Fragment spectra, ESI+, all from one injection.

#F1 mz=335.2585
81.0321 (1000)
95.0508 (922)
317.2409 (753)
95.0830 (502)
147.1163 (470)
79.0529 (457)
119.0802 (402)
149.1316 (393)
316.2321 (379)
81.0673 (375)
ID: Ion formula probably C21H35O3+. A better scan would help confirm this. Much of the strong signal is not assigned to this ion. Elutes at 3.3 min.

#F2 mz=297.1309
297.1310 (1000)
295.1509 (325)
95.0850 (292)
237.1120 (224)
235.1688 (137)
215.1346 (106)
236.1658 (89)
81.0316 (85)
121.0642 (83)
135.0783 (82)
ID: Losses from the precursor: C6H10O5 to 135.0783. Low-mass fragments fit 121.0642 C8H9O+, 95.0850 C7H11+. No formula scored well. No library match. Elutes at 3.3 min.

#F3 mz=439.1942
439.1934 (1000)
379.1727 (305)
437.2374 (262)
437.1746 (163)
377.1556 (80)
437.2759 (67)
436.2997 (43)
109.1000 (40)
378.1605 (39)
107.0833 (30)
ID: Ion formula probably C20H32NaO9+. Elutes at 3.3 min.

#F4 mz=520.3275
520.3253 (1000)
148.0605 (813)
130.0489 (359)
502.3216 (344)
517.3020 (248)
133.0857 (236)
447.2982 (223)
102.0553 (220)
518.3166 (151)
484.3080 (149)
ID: C29H46NO7+; most likely C29H45NO7 as [M+H]+. No structure assigned. Elutes at 3.4 min.

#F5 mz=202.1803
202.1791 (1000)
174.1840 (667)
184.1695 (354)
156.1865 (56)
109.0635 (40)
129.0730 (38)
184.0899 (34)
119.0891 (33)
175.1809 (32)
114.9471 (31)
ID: C11H24NO2+; most likely C11H23NO2 as [M+H]+. No structure assigned. A better scan would help confirm this. Elutes at 3.4 min.
Peaks: 202.1791: precursor | 184.1695: C11H22NO+ (loss of H2O) | 174.1840: C10H24NO+ (loss of CO) | 109.0635: C7H9O+ (loss of C4H15NO)

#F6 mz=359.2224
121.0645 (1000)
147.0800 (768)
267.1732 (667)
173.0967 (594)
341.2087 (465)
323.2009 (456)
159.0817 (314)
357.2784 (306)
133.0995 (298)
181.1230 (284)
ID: Ion formula probably C22H31O4+. A better scan would help confirm this. Elutes at 3.4 min.
Peaks: 341.2087: C22H29O3+ (loss of H2O) | 267.1732: C19H23O+ (loss of C3H8O3) | 147.0800: C10H11O+ | 133.0995: C10H13+ | 121.0645: C8H9O+

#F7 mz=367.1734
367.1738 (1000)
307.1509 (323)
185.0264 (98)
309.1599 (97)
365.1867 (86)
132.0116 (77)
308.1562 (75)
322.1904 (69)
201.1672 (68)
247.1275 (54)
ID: Losses from the precursor: C2H4O2 to 307.1509. No formula scored well. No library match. Elutes at 3.4 min.

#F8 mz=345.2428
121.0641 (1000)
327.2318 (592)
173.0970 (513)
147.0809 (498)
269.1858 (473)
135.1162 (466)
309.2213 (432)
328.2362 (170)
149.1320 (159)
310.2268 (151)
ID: Ion formula probably C22H33O3+. A better scan would help confirm this. Elutes at 3.4 min.

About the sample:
Organism or sample type: Homo sapiens
Acquired on: maXis
Preparation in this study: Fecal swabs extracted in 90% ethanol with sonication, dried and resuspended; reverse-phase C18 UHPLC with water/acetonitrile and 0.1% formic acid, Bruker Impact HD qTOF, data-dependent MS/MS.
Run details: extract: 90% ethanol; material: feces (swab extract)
Title: AMG 500 09202016
Tags: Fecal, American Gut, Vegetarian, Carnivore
